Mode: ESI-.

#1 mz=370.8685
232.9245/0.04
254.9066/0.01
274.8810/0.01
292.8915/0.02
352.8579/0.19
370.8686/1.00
Likely inorganic or metal-containing ion. Estimated probability 0.80. tR 215 s. CE 30.

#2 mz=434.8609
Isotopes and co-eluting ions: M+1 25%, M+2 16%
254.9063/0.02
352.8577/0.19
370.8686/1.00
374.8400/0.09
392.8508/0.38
Likely inorganic or metal-containing ion. Estimated probability 0.80. tR 218 s. CE 30.

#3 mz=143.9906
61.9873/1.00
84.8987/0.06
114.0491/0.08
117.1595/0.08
Likely inorganic or metal-containing ion. Estimated probability 0.65. tR 221 s. CE 30.

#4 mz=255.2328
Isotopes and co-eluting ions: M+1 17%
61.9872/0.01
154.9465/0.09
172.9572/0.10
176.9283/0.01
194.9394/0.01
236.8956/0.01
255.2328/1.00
Tentative composition C16H31O2-. tR 216 s. CE 30.

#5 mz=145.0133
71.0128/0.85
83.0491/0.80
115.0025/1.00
Tentative composition C5H5O5-. This scan alone may not settle the call. Estimated probability 0.88. The spectrum may be mixed. tR 220 s. CE 30.
Fragment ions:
  71.0128 C3H3O2- (loss of C2H2O3)
  115.0025 C4H3O4- (loss of CH2O)

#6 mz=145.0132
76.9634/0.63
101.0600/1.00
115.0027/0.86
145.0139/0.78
Tentative composition C5H5O5-. This scan alone may not settle the call. The spectrum may be mixed. tR 215 s. CE 30.

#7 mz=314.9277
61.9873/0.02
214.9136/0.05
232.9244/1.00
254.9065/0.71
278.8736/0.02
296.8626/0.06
Likely inorganic or metal-containing ion. Estimated probability 0.80. tR 221 s. CE 30.

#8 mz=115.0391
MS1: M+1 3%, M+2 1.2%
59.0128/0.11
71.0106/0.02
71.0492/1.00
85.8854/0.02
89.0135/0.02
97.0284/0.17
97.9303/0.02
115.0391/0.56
Ion C5H7O3-, likely [M-H]- of C5H8O3; structure open. Estimated probability 0.86. tR 217 s. CE 30.
Candidates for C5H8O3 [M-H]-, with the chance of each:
  5-oxopentanoate, O=CCCCC(=O)O 0.18
  Levulinic acid, CC(=O)CCC(=O)O 0.07
  4-hydroxypent-2-enoic acid, CC(O)C=CC(=O)O 0.06
  2-Methylacetoacetic acid, CC(=O)C(C)C(=O)O 0.04
  5-hydroxypent-4-enoic acid, O=C(O)CCC=CO (in silico) 0.03
  other 0.62
Fragment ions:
  59.0128 C2H3O2- (loss of C3H4O)
  71.0492 C4H7O- (loss of CO2)
  97.0284 C5H5O2- (loss of H2O)
  115.0391 C5H7O3- precursor

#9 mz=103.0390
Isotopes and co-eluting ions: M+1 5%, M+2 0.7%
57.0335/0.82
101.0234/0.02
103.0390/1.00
Precursor loses CH2O2 to 57.0335. tR 217 s. CE 30.

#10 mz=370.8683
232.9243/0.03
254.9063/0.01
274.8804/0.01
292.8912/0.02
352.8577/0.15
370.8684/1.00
Likely inorganic or metal-containing ion. Estimated probability 0.80. tR 219 s. CE 30.

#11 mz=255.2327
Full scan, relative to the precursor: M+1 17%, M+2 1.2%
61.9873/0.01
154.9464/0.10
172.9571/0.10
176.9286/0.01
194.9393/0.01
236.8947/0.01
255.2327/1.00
Tentative composition C16H31O2-. tR 219 s. CE 30.

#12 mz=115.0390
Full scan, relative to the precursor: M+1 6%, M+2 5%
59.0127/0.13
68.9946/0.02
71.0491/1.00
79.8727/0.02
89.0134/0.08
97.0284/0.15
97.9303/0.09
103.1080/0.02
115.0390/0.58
Ion C5H7O3-, likely [M-H]- of C5H8O3; structure open. Estimated probability 0.86. tR 220 s. CE 30.
Candidates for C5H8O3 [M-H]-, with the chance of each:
  5-oxopentanoate, O=CCCCC(=O)O 0.18
  Levulinic acid, CC(=O)CCC(=O)O 0.07
  4-hydroxypent-2-enoic acid, CC(O)C=CC(=O)O 0.06
  2-Methylacetoacetic acid, CC(=O)C(C)C(=O)O 0.04
  5-hydroxypent-4-enoic acid, O=C(O)CCC=CO (in silico) 0.03
  other 0.62
Fragment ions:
  59.0127 C2H3O2- (loss of C3H4O)
  71.0491 C4H7O- (loss of CO2)
  97.0284 C5H5O2- (loss of H2O)
  115.0390 C5H7O3- precursor

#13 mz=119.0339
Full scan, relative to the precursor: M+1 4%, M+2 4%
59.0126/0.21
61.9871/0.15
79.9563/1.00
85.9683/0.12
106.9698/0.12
Precursor loses C2H4O2 to 59.0126. tR 217 s. CE 30.

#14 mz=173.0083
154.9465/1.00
Tentative composition C5H2N4NaO2-. Another ion of the same compound would help confirm this. Some main peaks are unassigned, so the spectrum may be mixed. The spectrum may be mixed. tR 218 s. CE 30.

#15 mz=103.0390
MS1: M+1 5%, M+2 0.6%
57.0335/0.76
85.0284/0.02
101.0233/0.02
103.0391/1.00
Precursor loses CH2O2 to 57.0335. tR 221 s. CE 30.

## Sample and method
Organism: Mus musculus
Mass spectrometer: Thermo Q Exactive HF-X Orbitrap
Method: HILIC negative mode
Material: Liver
Genotype: hepatic Pptc7 knockout
Treatment: fasting 18 h
Extract: acetonitrile/methanol/water 4/4/2
Dataset: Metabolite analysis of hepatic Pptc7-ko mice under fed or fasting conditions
